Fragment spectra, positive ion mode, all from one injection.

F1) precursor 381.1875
>50%: 297.145 [C14H21N2O5+ (CH8O4 lost)]. 15-50%: 116.071 [C5H10NO2+], 128.107 [C7H14NO+], 173.129 [C8H17N2O2+], 201.123 [C9H17N2O3+ (C6H12O6 lost)], 219.135 [C9H19N2O4+ (C6H10O5 lost)], 261.144 [C11H21N2O5+ (C4H8O4 lost)]. 4-15%: 86.097 [C5H12N+], 114.091 [C6H12NO+], 132.102 [C6H14NO2+], 197.129 [C10H17N2O2+ (C5H12O7 lost)], 243.134 [C11H19N2O4+ (C4H10O5 lost)], 281.150 [C14H21N2O4+ (CH8O5 lost)], 327.155 [C15H23N2O6+ (3 H2O lost)], 345.164 [C15H25N2O7+ (2 H2O lost)]. <4%: 373.200.
Call: Likely formula C15H28N2O9 ([M+H]+, ion C15H29N2O9+). (p = 0.75). RT = 3.2 min

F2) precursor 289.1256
>50%: 257.100 [C10H18NaO6+ (CH4O lost)], 289.125 [C11H22NaO7+ (precursor)]. 4-15%: 90.977, 271.115 [C11H20NaO6+ (H2O lost)]. <4%: 100.076, 112.076, 140.034, 144.101, 199.057, 220.933, 225.124, 244.117, 261.071.
Call: Best ion formula, uncertain: C11H22NaO7+. (p = 0.54). RT = 3.2 min

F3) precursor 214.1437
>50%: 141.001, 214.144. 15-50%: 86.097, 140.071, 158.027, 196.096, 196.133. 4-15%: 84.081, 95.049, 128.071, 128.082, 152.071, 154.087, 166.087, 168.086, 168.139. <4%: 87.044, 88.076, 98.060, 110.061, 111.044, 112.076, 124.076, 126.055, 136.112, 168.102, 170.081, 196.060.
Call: Ion formula C11H20NO3+; adduct and structure open. RT = 3.2 min

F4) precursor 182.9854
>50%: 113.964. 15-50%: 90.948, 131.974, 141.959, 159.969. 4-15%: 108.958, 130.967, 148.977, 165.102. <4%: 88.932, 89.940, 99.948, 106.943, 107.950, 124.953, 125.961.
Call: Likely iron adduct ion: FeC5H7N2O2+. (p = 0.91). RT = 3.2 min

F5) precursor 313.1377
>50%: 313.137 [C12H22N2NaO6+ (precursor)]. 15-50%: 281.111 [C11H18N2NaO5+ (CH4O lost)]. 4-15%: 169.097 [C8H13N2O2+ (C4H9NaO4 lost)], 192.911, 248.901, 266.911, 267.134, 277.118, 295.126 [C12H20N2NaO5+ (H2O lost)]. <4%: 92.109, 97.029, 144.152, 152.071 [C8H10NO2+ (C4H12NNaO4 lost)], 195.938, 220.907, 248.939, 295.164.
Call: Likely formula C12H22N2O6 ([M+Na]+, ion C12H22N2NaO6+). This ion alone may not settle the call. (p = 0.85). RT = 3.2 min

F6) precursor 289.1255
>50%: 257.100 [C10H18NaO6+ (CH4O lost)], 289.125 [C11H22NaO7+ (precursor)]. 4-15%: 90.977, 271.115 [C11H20NaO6+ (H2O lost)]. <4%: 100.076, 244.118, 271.163.
Call: Best ion formula, uncertain: C11H22NaO7+. (p = 0.54). RT = 3.3 min

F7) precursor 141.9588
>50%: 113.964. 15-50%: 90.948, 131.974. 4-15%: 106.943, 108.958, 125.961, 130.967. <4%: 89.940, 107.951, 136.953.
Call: Reads as inorganic or metal-containing ion. (p = 0.80). RT = 3.3 min

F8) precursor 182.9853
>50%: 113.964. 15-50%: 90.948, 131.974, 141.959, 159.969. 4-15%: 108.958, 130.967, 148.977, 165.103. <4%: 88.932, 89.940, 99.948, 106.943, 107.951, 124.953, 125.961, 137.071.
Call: Reads as inorganic or metal-containing ion. (p = 0.80). RT = 3.3 min

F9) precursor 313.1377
>50%: 313.138 [C12H22N2NaO6+ (precursor)]. 15-50%: 169.097 [C8H13N2O2+ (C4H9NaO4 lost)], 267.134 [C11H20N2NaO4+ (CH2O2 lost)], 277.118, 281.111 [C11H18N2NaO5+ (CH4O lost)], 295.126 [C12H20N2NaO5+ (H2O lost)]. 4-15%: 152.071 [C8H10NO2+ (C4H12NNaO4 lost)], 248.900, 266.912. <4%: 97.029 [C5H5O2+], 115.947, 170.082 [C8H12NO3+ (C4H10NNaO3 lost)], 187.220, 192.910, 220.905.
Call: Likely formula C12H22N2O6 ([M+Na]+, ion C12H22N2NaO6+). This ion alone may not settle the call. (p = 0.82). RT = 3.3 min

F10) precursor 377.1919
>50%: 216.124 [C10H18NO4+ (C6H11NO4 lost)], 293.150 [C15H21N2O4+ (CH8O4 lost)], 341.171 [C16H25N2O6+ (2 H2O lost)]. 15-50%: 116.071 [C5H10NO2+], 150.091 [C9H12NO+], 215.140 [C10H19N2O3+ (C6H10O5 lost)], 359.182 [C16H27N2O7+ (H2O lost)]. 4-15%: 198.113 [C10H16NO3+ (C6H13NO5 lost)], 231.084 [C5H15N2O8+ (C11H14 lost)], 242.103 [C11H16NO5+ (C5H13NO3 lost)], 323.160 [C16H23N2O5+ (3 H2O lost)], 377.190 [C16H29N2O8+ (precursor)]. <4%: 110.910, 114.091, 114.989, 154.087, 170.080, 180.102, 194.082, 199.121, 311.159.
Call: Likely formula C16H28N2O8 ([M+H]+, ion C16H29N2O8+). (p = 0.89). RT = 3.3 min.
Chance of each structure for C16H28N2O8 [M+H]+: CC(C)C(NCC(=O)C(O)C(O)C(O)CO)C(=O)N1CCCC1C(=O)O (in silico), p=0.09; CC(C)C(NCC1(O)OC(CO)C(O)C1O)C(=O)N1CCCC1C(=O)O (in silico), p=0.05; other, p=0.86

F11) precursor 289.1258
>50%: 257.100 [C10H18NaO6+ (CH4O lost)], 289.126 [C11H22NaO7+ (precursor)]. 4-15%: 90.977, 271.115 [C11H20NaO6+ (H2O lost)]. <4%: 121.065 [C8H9O+ (C3H13NaO6 lost)], 144.102, 225.075.
Call: Best ion formula, uncertain: C11H22NaO7+. (p = 0.54). RT = 3.4 min

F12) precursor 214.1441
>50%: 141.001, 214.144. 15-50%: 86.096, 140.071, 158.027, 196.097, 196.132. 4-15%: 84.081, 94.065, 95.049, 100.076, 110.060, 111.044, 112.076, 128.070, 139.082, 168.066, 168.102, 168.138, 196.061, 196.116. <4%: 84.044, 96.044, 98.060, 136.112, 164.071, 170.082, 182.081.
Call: Ion formula C11H20NO3+; adduct and structure open. RT = 3.4 min

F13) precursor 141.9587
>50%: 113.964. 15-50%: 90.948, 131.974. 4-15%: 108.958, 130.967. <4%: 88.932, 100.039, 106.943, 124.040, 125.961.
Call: Reads as inorganic or metal-containing ion. (p = 0.80). RT = 3.4 min

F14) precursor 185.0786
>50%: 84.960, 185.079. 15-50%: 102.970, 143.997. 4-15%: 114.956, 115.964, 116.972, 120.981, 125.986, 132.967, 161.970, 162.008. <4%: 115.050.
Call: Reads as inorganic or metal-containing ion. (p = 0.80). RT = 3.4 min

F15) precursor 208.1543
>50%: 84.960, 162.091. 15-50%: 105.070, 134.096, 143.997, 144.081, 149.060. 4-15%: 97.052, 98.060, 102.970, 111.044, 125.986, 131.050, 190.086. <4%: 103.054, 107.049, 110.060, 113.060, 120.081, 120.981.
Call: Best ion formula, uncertain: C9H22NO4+. This ion alone may not settle the call. Some main peaks are unassigned, so the spectrum may be mixed. RT = 3.4 min

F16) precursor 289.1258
>50%: 257.100 [C10H18NaO6+ (CH4O lost)], 289.125 [C11H22NaO7+ (precursor)]. 15-50%: 105.070 [C8H9+ (C3H13NaO7 lost)], 225.073, 271.115 [C11H20NaO6+ (H2O lost)]. 4-15%: 90.977, 144.102. <4%: 199.058, 220.935, 237.908, 271.164.
Call: Best ion formula, uncertain: C11H22NaO7+. This scan alone may not settle the call. (p = 0.67). RT = 3.5 min

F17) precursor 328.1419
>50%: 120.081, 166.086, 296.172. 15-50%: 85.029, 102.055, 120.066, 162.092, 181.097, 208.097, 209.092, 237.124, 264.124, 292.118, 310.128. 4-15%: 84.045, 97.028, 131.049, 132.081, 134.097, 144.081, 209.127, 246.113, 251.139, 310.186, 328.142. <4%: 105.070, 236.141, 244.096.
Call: Small ions: 144.081 C10H10N+, 134.097 C9H12N+, 132.081 C9H10N+, 120.081 C8H10N+, 120.066 C4H10NO3+, 102.055 C4H8NO2+, 85.029 C4H5O2+, 84.045 C4H6NO+. Possible markers: 120.081 (phenylalanine immonium). RT = 3.5 min

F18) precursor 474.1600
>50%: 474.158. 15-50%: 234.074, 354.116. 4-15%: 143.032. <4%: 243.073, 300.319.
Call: Candidate ion formulas, none certain: C18H29NNaO12+, score 0.16. RT = 3.5 min

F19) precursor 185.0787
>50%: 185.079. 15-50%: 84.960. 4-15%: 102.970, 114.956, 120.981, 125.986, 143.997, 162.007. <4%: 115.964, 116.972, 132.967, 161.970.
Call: Reads as inorganic or metal-containing ion. (p = 0.80). RT = 3.5 min

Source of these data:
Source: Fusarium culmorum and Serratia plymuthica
Instrument: Q-Exactive
Preparation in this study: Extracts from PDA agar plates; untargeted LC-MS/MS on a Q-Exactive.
Medium: PDA agar
Treatment: co-culture interaction zone
Dataset: Fusarium - Serratia Interaction
Accession: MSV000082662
